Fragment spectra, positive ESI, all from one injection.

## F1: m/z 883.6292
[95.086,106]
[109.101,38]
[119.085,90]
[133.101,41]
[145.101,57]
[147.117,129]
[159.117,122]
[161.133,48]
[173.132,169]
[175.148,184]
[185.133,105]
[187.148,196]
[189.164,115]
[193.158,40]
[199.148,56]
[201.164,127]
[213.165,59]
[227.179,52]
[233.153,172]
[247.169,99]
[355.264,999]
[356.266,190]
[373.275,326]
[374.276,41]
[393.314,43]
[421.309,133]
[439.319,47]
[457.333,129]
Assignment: Tentatively the lipid CAR 17:2;O2 (C24H43NO6, [2M+H]+). Another ion of the same compound would help confirm this. Eluted at 4.3 min.
Fragment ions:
457.333 C29H45O4+
421.309 C29H41O2+
393.314 C28H41O+
373.275 C24H37O3+
355.264 C24H35O2+
247.169 C16H23O2+
233.153 C15H21O2+
227.179 C17H23+
213.165 C16H21+
201.164 C15H21+
199.148 C15H19+
189.164 C14H21+
187.148 C14H19+
185.133 C14H17+
175.148 C13H19+
173.132 C13H17+
161.133 C12H17+
159.117 C12H15+
147.117 C11H15+
145.101 C11H13+
133.101 C10H13+
119.085 C9H11+
95.086 C7H11+

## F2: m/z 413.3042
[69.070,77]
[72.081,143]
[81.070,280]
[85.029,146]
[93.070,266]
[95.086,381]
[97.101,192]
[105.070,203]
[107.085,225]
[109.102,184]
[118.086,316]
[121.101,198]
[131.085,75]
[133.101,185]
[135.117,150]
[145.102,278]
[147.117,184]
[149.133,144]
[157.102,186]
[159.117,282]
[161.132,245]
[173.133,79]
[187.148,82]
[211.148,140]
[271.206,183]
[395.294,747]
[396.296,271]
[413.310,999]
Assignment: Mass differences fit H2O to 395.294. Low-mass fragments fit 173.133 C13H17+, 161.132 C12H17+, 159.117 C12H15+, 157.102 C12H13+, 149.133 C11H17+, 147.117 C11H15+, 145.102 C11H13+, 135.117 C10H15+, 133.101 C10H13+, 131.085 C10H11+, 121.101 C9H13+, 118.086 C5H12NO2+, 109.102 C8H13+, 107.085 C8H11+, 105.070 C8H9+, 97.101 C7H13+, 95.086 C7H11+, 93.070 C7H9+, 85.029 C4H5O2+, 81.070 C6H9+, 72.081 C4H10N+, 69.070 C5H9+. Eluted at 4.3 min.

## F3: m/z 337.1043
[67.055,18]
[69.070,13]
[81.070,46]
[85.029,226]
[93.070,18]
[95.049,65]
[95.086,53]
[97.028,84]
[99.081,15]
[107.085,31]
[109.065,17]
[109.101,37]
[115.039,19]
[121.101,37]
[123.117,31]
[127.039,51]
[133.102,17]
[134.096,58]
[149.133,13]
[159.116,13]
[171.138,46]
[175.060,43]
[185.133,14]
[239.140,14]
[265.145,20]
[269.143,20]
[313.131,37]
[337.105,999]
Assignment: Ion formula probably C18H18NaO5+. A better scan would help confirm this. Eluted at 4.3 min.
Fragment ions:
337.105 C18H18NaO5+ precursor
185.133 C14H17+
175.060 C7H11O5+
159.116 C12H15+
133.102 C10H13+
127.039 C6H7O3+
121.101 C9H13+
115.039 C5H7O3+
109.101 C8H13+
109.065 C7H9O+
107.085 C8H11+
99.081 C6H11O+
97.028 C5H5O2+
95.086 C7H11+
95.049 C6H7O+
93.070 C7H9+
85.029 C4H5O2+
81.070 C6H9+
69.070 C5H9+
67.055 C5H7+

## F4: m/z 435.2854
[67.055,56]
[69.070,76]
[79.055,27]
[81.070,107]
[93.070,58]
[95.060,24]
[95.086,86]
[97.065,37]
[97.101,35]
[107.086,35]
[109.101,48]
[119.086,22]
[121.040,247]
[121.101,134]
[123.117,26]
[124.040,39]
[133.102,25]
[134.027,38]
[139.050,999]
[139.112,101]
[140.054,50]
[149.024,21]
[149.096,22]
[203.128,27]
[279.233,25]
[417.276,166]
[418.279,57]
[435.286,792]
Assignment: C24H39N2O5+; most likely C24H38N2O5 as [M+H]+. No structure assigned. Eluted at 4.4 min.
Fragment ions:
435.286 C24H39N2O5+ precursor
417.276 C24H37N2O4+ (H2O lost)
139.112 C9H15O+
139.050 C6H7N2O2+
121.101 C9H13+
121.040 C6H5N2O+
109.101 C8H13+
95.086 C7H11+
93.070 C7H9+
81.070 C6H9+
69.070 C5H9+
67.055 C5H7+

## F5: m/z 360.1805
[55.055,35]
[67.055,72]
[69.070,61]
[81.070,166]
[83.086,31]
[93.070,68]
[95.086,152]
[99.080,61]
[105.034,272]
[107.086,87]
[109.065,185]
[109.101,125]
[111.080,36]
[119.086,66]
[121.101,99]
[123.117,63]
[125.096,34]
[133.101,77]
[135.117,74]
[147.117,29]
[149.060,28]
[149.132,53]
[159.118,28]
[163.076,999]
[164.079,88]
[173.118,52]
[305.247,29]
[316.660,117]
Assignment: Tentatively Di(propylene glycol) dibenzoate, CC(COCC(C)OC(=O)c1ccccc1)OC(=O)c1ccccc1 (C20H22O5, [M+NH4]+). Likely class: Benzene and substituted derivatives. Eluted at 4.4 min.
Fragment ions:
173.118 C9H17O3+
163.076 C10H11O2+
149.132 C11H17+
135.117 C10H15+
133.101 C10H13+
123.117 C9H15+
121.101 C9H13+
119.086 C9H11+
109.101 C8H13+
109.065 C7H9O+
107.086 C8H11+
105.034 C7H5O+
99.080 C6H11O+
95.086 C7H11+
93.070 C7H9+
81.070 C6H9+
69.070 C5H9+
67.055 C5H7+
Possible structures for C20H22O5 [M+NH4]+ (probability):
Di(propylene glycol) dibenzoate, CC(COCC(C)OC(=O)c1ccccc1)OC(=O)c1ccccc1: 0.55
2-(2-benzoyloxypropoxy)propyl benzoate, CC(COC(=O)c1ccccc1)OCC(C)OC(=O)c1ccccc1: 0.21
2-(1-benzoyloxypropan-2-yloxy)propyl benzoate, CC(COC(=O)c1ccccc1)OC(C)COC(=O)c1ccccc1: 0.07
3-(3-benzoyloxypropoxy)propyl benzoate, O=C(OCCCOCCCOC(=O)c1ccccc1)c1ccccc1: 0.06
something else: 0.11

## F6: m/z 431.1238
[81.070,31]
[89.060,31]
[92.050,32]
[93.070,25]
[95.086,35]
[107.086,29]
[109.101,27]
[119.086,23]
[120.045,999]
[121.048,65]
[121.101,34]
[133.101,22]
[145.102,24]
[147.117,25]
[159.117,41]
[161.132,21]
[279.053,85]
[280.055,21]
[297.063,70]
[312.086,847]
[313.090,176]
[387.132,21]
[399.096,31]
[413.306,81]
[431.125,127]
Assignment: Tentative formulas, best first: C16H23N4O8S+, score 0.14. Eluted at 4.4 min.

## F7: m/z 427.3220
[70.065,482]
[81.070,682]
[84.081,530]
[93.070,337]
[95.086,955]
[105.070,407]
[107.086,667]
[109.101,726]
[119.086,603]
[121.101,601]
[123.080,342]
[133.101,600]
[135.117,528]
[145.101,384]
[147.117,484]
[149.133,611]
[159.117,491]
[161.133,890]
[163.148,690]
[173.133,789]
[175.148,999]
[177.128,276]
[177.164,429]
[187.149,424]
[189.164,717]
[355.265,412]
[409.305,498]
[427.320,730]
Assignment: Low-mass fragments fit 173.133 C13H17+, 163.148 C12H19+, 161.133 C12H17+, 159.117 C12H15+, 149.133 C11H17+, 147.117 C11H15+, 145.101 C11H13+, 135.117 C10H15+, 133.101 C10H13+, 121.101 C9H13+, 119.086 C9H11+, 109.101 C8H13+, 107.086 C8H11+, 105.070 C8H9+, 95.086 C7H11+, 93.070 C7H9+, 84.081 C5H10N+, 81.070 C6H9+, 70.065 C4H8N+. Possible markers: 84.081 (lysine or pipecolate immonium), 70.065 (proline immonium). Eluted at 4.4 min.

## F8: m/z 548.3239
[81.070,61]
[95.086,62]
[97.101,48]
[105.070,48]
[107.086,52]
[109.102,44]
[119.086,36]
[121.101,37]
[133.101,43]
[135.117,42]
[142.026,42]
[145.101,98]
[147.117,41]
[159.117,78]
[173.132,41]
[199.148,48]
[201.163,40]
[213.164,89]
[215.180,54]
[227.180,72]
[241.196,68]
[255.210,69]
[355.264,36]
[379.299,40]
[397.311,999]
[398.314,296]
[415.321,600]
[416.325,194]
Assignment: C27H50NO8S+; most likely C27H46O8S as [M+NH4]+. No structure assigned. Eluted at 4.4 min.

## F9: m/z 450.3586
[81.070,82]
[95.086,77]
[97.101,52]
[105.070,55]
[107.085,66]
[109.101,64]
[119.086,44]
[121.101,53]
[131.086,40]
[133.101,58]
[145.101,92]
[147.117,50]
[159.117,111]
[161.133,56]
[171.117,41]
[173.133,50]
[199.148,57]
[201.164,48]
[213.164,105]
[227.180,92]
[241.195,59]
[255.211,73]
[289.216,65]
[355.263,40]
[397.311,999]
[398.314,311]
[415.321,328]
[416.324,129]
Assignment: C27H48NO4+; most likely C27H44O4 as [M+NH4]+. No structure assigned. Likely class: Steroids and steroid derivatives. Eluted at 4.4 min.
Fragment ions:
415.321 C27H43O3+ (H2O + NH3 lost)
397.311 C27H41O2+ (2 H2O + NH3 lost)
355.263 C24H35O2+ (C3H13NO2 lost)
289.216 C19H29O2+
241.195 C18H25+
227.180 C17H23+
213.164 C16H21+
201.164 C15H21+
199.148 C15H19+
173.133 C13H17+
171.117 C13H15+
161.133 C12H17+
159.117 C12H15+
147.117 C11H15+
145.101 C11H13+
133.101 C10H13+
131.086 C10H11+
121.101 C9H13+
119.086 C9H11+
109.101 C8H13+
107.085 C8H11+
105.070 C8H9+
97.101 C7H13+
95.086 C7H11+
81.070 C6H9+
Possible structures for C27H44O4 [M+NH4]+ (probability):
3beta,7alpha-Dihydroxy-5-cholestenoate, CC(CCCC(C)C1CCC2C3C(O)C=C4CC(O)CCC4(C)C3CCC12C)C(=O)O: 0.17
CC(CCCC(C)C1CCC2C3=CCC4CC(O)CCC4(C)C3CC(O)C21C)C(=O)O (in silico): 0.03
something else: 0.80

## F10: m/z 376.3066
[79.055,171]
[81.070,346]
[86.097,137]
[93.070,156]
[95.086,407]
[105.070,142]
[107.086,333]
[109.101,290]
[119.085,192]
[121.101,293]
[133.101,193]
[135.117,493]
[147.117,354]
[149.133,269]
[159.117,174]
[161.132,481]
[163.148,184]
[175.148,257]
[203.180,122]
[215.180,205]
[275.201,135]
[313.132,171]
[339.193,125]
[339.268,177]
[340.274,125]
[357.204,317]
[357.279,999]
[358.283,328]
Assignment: Ion formula probably C20H42NO5+. Another ion of the same compound would help confirm this. Eluted at 4.4 min.
Fragment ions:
203.180 C15H23+
175.148 C13H19+
163.148 C12H19+
161.132 C12H17+
159.117 C12H15+
149.133 C11H17+
147.117 C11H15+
135.117 C10H15+
133.101 C10H13+
121.101 C9H13+
119.085 C9H11+
109.101 C8H13+
107.086 C8H11+
105.070 C8H9+
95.086 C7H11+
93.070 C7H9+
81.070 C6H9+
79.055 C6H7+

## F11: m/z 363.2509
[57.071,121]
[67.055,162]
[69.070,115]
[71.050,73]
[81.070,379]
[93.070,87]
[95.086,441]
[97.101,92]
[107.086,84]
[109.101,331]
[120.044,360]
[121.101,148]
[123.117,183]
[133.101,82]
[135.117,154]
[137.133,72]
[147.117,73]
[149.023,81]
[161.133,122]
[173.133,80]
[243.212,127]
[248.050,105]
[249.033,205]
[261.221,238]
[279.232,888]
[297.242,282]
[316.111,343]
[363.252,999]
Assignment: Low-mass fragments fit 161.133 C12H17+, 147.117 C11H15+, 137.133 C10H17+, 135.117 C10H15+, 133.101 C10H13+, 123.117 C9H15+, 121.101 C9H13+, 109.101 C8H13+, 107.086 C8H11+, 97.101 C7H13+, 95.086 C7H11+, 93.070 C7H9+, 81.070 C6H9+, 71.050 C4H7O+, 69.070 C5H9+, 67.055 C5H7+, 57.071 C4H9+. Eluted at 4.4 min.

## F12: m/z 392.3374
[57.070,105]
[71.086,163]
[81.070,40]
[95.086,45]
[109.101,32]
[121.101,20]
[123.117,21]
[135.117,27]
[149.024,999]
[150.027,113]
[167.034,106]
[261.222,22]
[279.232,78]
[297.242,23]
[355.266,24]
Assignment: Low-mass fragments fit 71.086 C5H11+, 57.070 C4H9+. Eluted at 4.4 min.

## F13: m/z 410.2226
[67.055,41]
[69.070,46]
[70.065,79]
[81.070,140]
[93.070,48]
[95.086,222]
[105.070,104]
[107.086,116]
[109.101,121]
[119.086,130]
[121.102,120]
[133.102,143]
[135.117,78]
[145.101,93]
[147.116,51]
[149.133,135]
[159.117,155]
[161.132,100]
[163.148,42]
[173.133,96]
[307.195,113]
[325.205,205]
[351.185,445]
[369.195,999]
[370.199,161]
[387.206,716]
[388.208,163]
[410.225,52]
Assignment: Low-mass fragments fit 173.133 C13H17+, 161.132 C12H17+, 159.117 C12H15+, 149.133 C11H17+, 147.116 C11H15+, 145.101 C11H13+, 135.117 C10H15+, 133.102 C10H13+, 121.102 C9H13+, 119.086 C9H11+, 109.101 C8H13+, 107.086 C8H11+, 105.070 C8H9+, 95.086 C7H11+, 81.070 C6H9+, 70.065 C4H8N+. Eluted at 4.4 min.

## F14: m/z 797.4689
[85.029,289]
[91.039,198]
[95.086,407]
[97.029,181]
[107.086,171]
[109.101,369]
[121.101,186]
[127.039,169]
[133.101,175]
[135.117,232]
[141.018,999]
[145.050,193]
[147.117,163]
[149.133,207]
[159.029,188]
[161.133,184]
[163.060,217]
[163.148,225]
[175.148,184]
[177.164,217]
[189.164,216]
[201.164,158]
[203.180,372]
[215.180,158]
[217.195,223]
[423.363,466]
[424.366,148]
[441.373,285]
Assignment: [M+H]+ of C42H68O14; a weak lead is Soyasaponin III, CC1(C)CC(O)C2(C)CCC3(C)C(=CCC4C5(C)CCC(OC6OC(C(=O)O)C(O)C(O)C6OC6OC(CO)C(O)C(O)C6O)C(C)(CO)C5CCC43C)C2C1 or something close to it. Eluted at 4.4 min.
Fragment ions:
441.373 C30H49O2+
423.363 C30H47O+
217.195 C16H25+
215.180 C16H23+
203.180 C15H23+
201.164 C15H21+
189.164 C14H21+
177.164 C13H21+
175.148 C13H19+
163.148 C12H19+
163.060 C6H11O5+
161.133 C12H17+
159.029 C6H7O5+
149.133 C11H17+
147.117 C11H15+
145.050 C6H9O4+
141.018 C6H5O4+
135.117 C10H15+
133.101 C10H13+
127.039 C6H7O3+
121.101 C9H13+
109.101 C8H13+
107.086 C8H11+
97.029 C5H5O2+
95.086 C7H11+
91.039 C3H7O3+
85.029 C4H5O2+
Possible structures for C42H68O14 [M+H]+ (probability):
Soyasaponin III, CC1(C)CC(O)C2(C)CCC3(C)C(=CCC4C5(C)CCC(OC6OC(C(=O)O)C(O)C(O)C6OC6OC(CO)C(O)C(O)C6O)C(C)(CO)C5CCC43C)C2C1: 0.29
something else: 0.71

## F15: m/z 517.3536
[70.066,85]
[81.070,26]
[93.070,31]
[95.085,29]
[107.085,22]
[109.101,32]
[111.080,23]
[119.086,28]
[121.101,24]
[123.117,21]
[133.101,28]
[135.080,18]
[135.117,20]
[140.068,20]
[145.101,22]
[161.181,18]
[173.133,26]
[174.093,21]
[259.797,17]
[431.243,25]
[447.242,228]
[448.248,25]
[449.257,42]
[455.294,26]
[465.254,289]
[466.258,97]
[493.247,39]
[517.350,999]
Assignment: Low-mass fragments fit 173.133 C13H17+, 145.101 C11H13+, 135.117 C10H15+, 133.101 C10H13+, 123.117 C9H15+, 121.101 C9H13+, 119.086 C9H11+, 109.101 C8H13+, 107.085 C8H11+, 95.085 C7H11+, 93.070 C7H9+, 81.070 C6H9+, 70.066 C4H8N+. Possible markers: 70.066 (proline immonium). Eluted at 4.4 min.

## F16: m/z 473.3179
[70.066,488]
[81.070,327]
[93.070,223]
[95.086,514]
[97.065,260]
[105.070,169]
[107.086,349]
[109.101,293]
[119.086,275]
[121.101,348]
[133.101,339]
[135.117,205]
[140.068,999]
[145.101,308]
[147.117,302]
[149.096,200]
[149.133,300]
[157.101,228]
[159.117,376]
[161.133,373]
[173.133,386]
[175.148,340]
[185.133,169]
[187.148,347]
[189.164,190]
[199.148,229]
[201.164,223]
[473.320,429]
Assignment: Low-mass fragments fit 173.133 C13H17+, 161.133 C12H17+, 159.117 C12H15+, 157.101 C12H13+, 149.133 C11H17+, 147.117 C11H15+, 145.101 C11H13+, 135.117 C10H15+, 133.101 C10H13+, 121.101 C9H13+, 119.086 C9H11+, 109.101 C8H13+, 107.086 C8H11+, 105.070 C8H9+, 95.086 C7H11+, 93.070 C7H9+, 81.070 C6H9+, 70.066 C4H8N+. Possible markers: 70.066 (proline immonium). Eluted at 4.5 min.

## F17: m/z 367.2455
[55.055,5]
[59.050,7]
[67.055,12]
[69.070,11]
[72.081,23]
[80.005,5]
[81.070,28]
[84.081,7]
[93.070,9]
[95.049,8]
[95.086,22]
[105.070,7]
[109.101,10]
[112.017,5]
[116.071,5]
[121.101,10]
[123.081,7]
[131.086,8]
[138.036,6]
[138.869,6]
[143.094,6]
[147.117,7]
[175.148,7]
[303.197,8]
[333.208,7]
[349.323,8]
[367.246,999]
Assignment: Low-mass fragments fit 147.117 C11H15+, 131.086 C10H11+, 123.081 C8H11O+, 121.101 C9H13+, 116.071 C5H10NO2+, 109.101 C8H13+, 105.070 C8H9+, 95.086 C7H11+, 95.049 C6H7O+, 93.070 C7H9+, 84.081 C5H10N+, 81.070 C6H9+, 72.081 C4H10N+, 69.070 C5H9+, 67.055 C5H7+, 59.050 C3H7O+, 55.055 C4H7+. Possible markers: 84.081 (lysine or pipecolate immonium). Eluted at 4.5 min.

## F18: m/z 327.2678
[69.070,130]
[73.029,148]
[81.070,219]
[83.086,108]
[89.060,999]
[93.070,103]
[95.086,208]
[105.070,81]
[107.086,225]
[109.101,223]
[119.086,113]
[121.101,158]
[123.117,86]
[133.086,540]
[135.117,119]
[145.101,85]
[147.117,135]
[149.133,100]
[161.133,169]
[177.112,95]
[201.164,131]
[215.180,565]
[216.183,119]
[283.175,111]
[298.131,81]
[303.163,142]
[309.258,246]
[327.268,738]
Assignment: Ion formula probably C23H35O+. Eluted at 4.5 min.
Fragment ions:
327.268 C23H35O+ precursor
309.258 C23H33+ (H2O lost)
215.180 C16H23+
201.164 C15H21+
161.133 C12H17+
149.133 C11H17+
147.117 C11H15+
145.101 C11H13+
135.117 C10H15+
123.117 C9H15+
121.101 C9H13+
119.086 C9H11+
109.101 C8H13+
107.086 C8H11+
105.070 C8H9+
95.086 C7H11+
93.070 C7H9+
83.086 C6H11+
81.070 C6H9+
69.070 C5H9+
Possible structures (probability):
CC(CC=O)C1CCC2C3CCC4CC(O)CCC4(C)C3CC(O)C12C as [M+H-2H2O]+ (in silico): 0.06
C=C=CC(O)C1CCC2C3CCC4CC(O)CCC4(C)C3CCC12C as [M+H-H2O]+: 0.04
C=C1C=CCC23CCC4C(CCC5CC(O)CCC54C)C2CCC13 as [M+H]+: 0.04
something else: 0.86

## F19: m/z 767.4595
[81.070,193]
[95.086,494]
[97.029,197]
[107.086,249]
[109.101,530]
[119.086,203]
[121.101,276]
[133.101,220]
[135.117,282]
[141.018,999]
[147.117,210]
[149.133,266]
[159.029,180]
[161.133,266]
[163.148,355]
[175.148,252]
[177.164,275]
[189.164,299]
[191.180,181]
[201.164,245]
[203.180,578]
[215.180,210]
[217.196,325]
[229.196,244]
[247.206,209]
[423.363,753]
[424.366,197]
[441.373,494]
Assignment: [M+H]+ of C41H66O13; probably Soyasaponin IV, CC1(C)CC(O)C2(C)CCC3(C)C(=CCC4C5(C)CCC(OC6OC(C(=O)O)C(O)C(O)C6OC6OCC(O)C(O)C6O)C(C)(CO)C5CCC43C)C2C1 or a near isomer. Likely class: Prenol lipids. Eluted at 4.5 min.
Fragment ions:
441.373 C30H49O2+
423.363 C30H47O+
247.206 C17H27O+
229.196 C17H25+
217.196 C16H25+
215.180 C16H23+
203.180 C15H23+
201.164 C15H21+
191.180 C14H23+
189.164 C14H21+
177.164 C13H21+
175.148 C13H19+
163.148 C12H19+
161.133 C12H17+
159.029 C6H7O5+
149.133 C11H17+
147.117 C11H15+
141.018 C6H5O4+
135.117 C10H15+
133.101 C10H13+
121.101 C9H13+
119.086 C9H11+
109.101 C8H13+
107.086 C8H11+
97.029 C5H5O2+
95.086 C7H11+
81.070 C6H9+
Possible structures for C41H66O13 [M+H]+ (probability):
Soyasaponin IV, CC1(C)CC(O)C2(C)CCC3(C)C(=CCC4C5(C)CCC(OC6OC(C(=O)O)C(O)C(O)C6OC6OCC(O)C(O)C6O)C(C)(CO)C5CCC43C)C2C1: 0.18
something else: 0.82

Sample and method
Organism: Mus musculus
Instrument: Q Exactive
Study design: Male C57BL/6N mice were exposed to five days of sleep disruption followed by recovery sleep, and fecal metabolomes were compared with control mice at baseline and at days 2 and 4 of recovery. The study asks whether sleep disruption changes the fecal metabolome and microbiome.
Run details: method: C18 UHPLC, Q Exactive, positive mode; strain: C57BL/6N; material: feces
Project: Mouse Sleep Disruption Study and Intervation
